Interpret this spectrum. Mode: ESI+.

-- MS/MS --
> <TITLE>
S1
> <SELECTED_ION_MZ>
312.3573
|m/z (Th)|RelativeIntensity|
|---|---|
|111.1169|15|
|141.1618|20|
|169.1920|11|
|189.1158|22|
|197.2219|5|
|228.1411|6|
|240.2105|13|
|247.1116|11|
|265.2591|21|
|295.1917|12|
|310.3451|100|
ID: Fragments with one fitting formula: 141.1618 C10H21+, 111.1169 C8H15+. It comes off at 408 s.

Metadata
Instrument: maXis
Study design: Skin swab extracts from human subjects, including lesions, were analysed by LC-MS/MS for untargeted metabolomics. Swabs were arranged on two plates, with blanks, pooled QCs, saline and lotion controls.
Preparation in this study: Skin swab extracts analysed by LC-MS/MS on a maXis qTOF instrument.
Run type: pooled QC
Data set: skin swabs
